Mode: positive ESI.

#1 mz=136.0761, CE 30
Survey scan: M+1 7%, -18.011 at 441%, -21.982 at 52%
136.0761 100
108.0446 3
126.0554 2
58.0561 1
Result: The ion is C8H10NO+. May be an in-source fragment. RT 5.2 min.

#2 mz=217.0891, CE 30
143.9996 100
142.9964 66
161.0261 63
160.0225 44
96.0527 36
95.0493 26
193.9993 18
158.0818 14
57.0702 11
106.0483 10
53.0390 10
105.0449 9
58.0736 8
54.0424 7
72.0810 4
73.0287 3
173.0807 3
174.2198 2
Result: Likely magnesium adduct ion: MgC4H16N3O4Na+. (p = 0.55). RT 5.2 min.

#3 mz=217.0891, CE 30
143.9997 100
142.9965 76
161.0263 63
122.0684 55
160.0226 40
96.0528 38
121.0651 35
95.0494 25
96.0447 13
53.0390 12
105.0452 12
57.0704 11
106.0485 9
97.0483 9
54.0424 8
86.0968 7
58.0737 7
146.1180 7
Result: Likely magnesium adduct ion: MgC4H16N3O4Na+. (p = 0.55). RT 5.0 min.

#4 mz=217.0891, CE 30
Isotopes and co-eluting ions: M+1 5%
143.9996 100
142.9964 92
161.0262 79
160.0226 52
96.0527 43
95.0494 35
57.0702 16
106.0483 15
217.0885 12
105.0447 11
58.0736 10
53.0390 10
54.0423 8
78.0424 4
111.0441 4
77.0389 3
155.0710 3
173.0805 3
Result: Likely magnesium adduct ion: MgC4H16N3O4Na+. (p = 0.55). RT 5.3 min.

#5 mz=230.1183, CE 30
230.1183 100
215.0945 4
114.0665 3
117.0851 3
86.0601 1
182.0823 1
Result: Best ion formula, uncertain: C14H16NO2+. A better scan would help confirm this. RT 5.2 min.

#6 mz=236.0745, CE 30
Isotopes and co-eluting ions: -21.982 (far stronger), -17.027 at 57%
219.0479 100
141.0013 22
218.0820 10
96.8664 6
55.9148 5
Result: [M+NH4]+ of C12H10O2S, probably Diphenylsulfone, O=S(=O)(c1ccccc1)c1ccccc1. (p = 0.88). RT 5.0 min.
Chance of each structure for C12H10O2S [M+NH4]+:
Diphenylsulfone, O=S(=O)(c1ccccc1)c1ccccc1, p=88%
not listed, p=12%

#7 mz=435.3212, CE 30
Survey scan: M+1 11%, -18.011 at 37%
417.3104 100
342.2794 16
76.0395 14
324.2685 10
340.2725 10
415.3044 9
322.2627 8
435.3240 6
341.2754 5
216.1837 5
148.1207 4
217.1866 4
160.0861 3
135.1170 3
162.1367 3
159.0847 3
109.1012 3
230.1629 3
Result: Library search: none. No confident formula. Mass differences fit H2O to 417.3104. Fragments with one fitting formula: 76.0395 C2H6NO2+. RT 5.0 min.

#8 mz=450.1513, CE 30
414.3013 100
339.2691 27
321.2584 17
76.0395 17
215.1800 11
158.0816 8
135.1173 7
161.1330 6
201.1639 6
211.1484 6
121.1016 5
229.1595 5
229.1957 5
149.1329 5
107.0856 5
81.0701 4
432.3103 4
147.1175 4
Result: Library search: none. No confident formula. Fragments with one fitting formula: 158.0816 C7H12NO3+, 135.1173 C10H15+, 76.0395 C2H6NO2+. RT 5.0 min.

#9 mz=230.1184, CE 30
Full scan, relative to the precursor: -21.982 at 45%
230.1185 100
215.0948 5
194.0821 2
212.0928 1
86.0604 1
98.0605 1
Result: Likely formula C14H15NO2 ([M+H]+, ion C14H16NO2+). (p = 0.71). RT 5.2 min.
Chance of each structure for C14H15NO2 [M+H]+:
6-methoxy-2,4-dimethyl-2,3-dihydrofuro[3,2-c]quinoline, COc1cccc2c3c(c(C)nc12)CC(C)O3, p=12%
5-methoxy-2,3,4,10-tetrahydro-1H-acridin-9-one, COc1cccc2c(=O)c3c([nH]c12)CCCC3, p=8%
8-methoxy-2,4-dimethyl-2H,3H-furo[3,2-c]quinolin-5-ium, COc1ccc2nc(C)c3c(c2c1)OC(C)C3, p=3%
not listed, p=77%

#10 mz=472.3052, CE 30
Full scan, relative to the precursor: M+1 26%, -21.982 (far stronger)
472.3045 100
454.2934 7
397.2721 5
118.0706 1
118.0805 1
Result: Tentatively glycodeoxycholic acid, CC(CCC(=O)NCC(=O)O)C1CCC2C3CCC4CC(O)CCC4(C)C3CC(O)C12C (C26H43NO5, [M+Na]+). (p = 0.53). RT 5.0 min.
Chance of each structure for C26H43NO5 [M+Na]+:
glycodeoxycholic acid, CC(CCC(=O)NCC(=O)O)C1CCC2C3CCC4CC(O)CCC4(C)C3CC(O)C12C, p=53%
CC(CCC(=O)NCC(=O)O)C1CCC2C3C(O)CC4CCCCC4(C)C3CC(O)C12C (in silico), p=6%
Glycohyodeoxycholic acid, CC(CCC(=O)NCC(=O)O)C1CCC2C3CC(O)C4CC(O)CCC4(C)C3CCC12C, p=4%
not listed, p=37%

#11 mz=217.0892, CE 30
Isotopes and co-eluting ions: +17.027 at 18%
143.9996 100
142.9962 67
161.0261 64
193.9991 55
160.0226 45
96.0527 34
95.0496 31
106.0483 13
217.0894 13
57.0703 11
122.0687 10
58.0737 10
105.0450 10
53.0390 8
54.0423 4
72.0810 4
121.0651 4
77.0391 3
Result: Likely magnesium adduct ion: MgC4H16N3O4Na+. (p = 0.55). RT 5.1 min.

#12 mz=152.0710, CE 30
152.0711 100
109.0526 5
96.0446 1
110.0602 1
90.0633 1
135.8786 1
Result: Likely formula C8H9NO2 ([M+H]+, ion C8H10NO2+). (p = 0.88). RT 5.2 min.

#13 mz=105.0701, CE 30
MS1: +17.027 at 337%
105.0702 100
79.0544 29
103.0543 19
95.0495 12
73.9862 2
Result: The ion is C8H9+. RT 5.0 min.

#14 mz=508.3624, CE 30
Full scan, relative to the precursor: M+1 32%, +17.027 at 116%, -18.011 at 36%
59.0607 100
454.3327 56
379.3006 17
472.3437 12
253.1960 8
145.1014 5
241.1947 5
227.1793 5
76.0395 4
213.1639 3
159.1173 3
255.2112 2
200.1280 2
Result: Likely formula C29H49NO6 ([M+H]+, ion C29H50NO6+). Much of the strong signal is not assigned to this ion. RT 5.2 min.

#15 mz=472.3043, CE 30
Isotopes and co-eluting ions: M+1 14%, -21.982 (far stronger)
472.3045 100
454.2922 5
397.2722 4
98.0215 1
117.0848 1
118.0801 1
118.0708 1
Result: Tentatively glycodeoxycholic acid, CC(CCC(=O)NCC(=O)O)C1CCC2C3CCC4CC(O)CCC4(C)C3CC(O)C12C (C26H43NO5, [M+Na]+). RT 5.1 min.

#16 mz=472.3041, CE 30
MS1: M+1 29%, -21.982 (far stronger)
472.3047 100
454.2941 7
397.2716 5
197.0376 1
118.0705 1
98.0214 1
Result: Tentatively glycodeoxycholic acid, CC(CCC(=O)NCC(=O)O)C1CCC2C3CCC4CC(O)CCC4(C)C3CC(O)C12C (C26H43NO5, [M+Na]+). (p = 0.53). RT 5.0 min.
Chance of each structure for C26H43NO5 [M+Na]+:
glycodeoxycholic acid, CC(CCC(=O)NCC(=O)O)C1CCC2C3CCC4CC(O)CCC4(C)C3CC(O)C12C, p=53%
CC(CCC(=O)NCC(=O)O)C1CCC2C3C(O)CC4CCCCC4(C)C3CC(O)C12C (in silico), p=6%
Glycohyodeoxycholic acid, CC(CCC(=O)NCC(=O)O)C1CCC2C3CC(O)C4CC(O)CCC4(C)C3CCC12C, p=4%
not listed, p=37%

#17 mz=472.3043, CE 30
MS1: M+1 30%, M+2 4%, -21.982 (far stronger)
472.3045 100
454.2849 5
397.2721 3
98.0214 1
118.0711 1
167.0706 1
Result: Tentatively glycodeoxycholic acid, CC(CCC(=O)NCC(=O)O)C1CCC2C3CCC4CC(O)CCC4(C)C3CC(O)C12C (C26H43NO5, [M+Na]+). RT 5.3 min.

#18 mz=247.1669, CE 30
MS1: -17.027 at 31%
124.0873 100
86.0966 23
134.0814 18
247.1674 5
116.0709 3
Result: Best ion formula, uncertain: C12H19N6+. (p = 0.55). RT 5.3 min.

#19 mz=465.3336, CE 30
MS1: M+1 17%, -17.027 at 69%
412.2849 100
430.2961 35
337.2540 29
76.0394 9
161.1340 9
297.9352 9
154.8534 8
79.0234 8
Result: Likely formula C26H41NO5 ([M+NH4]+, ion C26H45N2O5+). (p = 0.87). RT 5.3 min.

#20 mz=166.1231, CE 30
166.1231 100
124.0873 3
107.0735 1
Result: Best ion formula, uncertain: C10H16NO+. A better scan would help confirm this. RT 5.1 min.

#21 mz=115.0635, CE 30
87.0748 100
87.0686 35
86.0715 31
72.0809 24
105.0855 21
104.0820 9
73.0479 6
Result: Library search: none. No confident formula. Mass differences fit CO to 87.0686. The spectrum may be mixed. RT 5.1 min.

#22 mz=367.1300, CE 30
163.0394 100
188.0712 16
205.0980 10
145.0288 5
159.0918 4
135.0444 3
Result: [M+H]+ of C20H18N2O5, probably N-Caffeoyltryptophan, O=C(C=Cc1ccc(O)c(O)c1)NC(Cc1c[nH]c2ccccc12)C(=O)O. (p = 0.77). RT 5.0 min.
Chance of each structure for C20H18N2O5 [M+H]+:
N-Caffeoyltryptophan, O=C(C=Cc1ccc(O)c(O)c1)NC(Cc1c[nH]c2ccccc12)C(=O)O, p=77%
NC(Cc1c[nH]c2ccccc12)C(=O)OC(=O)C=Cc1ccc(O)c(O)c1, p=3%
not listed, p=20%

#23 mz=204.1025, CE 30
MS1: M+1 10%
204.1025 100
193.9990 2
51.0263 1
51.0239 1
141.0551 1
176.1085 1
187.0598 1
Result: Best ion formula, uncertain: C12H14NO2+. A better scan would help confirm this. RT 5.1 min.

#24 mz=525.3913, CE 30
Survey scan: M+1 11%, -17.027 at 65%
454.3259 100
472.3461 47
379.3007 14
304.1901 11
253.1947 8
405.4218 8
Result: The ion is C29H53N2O6+. A better scan would help confirm this. RT 5.2 min.

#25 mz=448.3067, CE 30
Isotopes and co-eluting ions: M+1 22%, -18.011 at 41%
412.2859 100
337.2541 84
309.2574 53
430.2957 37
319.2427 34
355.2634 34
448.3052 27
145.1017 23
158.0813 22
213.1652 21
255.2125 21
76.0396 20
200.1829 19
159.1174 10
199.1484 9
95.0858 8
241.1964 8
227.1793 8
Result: Likely formula C26H41NO5 ([M+H]+, ion C26H42NO5+). (p = 0.87). RT 5.0 min.
Chance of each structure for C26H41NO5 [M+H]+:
CC(CCC(=O)NCC(=O)O)C1CCC2C3CCC4CC(O)CCC4(C)C3CC(=O)C12C (in silico), p=16%
not listed, p=84%

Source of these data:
Source: Homo sapiens
Acquired on: Thermo Q Exactive Plus Orbitrap
Material: jejunum lumen supernatant
Method: HILIC, positive mode
Time: time point 15
This injection: factor: Time point 15
Data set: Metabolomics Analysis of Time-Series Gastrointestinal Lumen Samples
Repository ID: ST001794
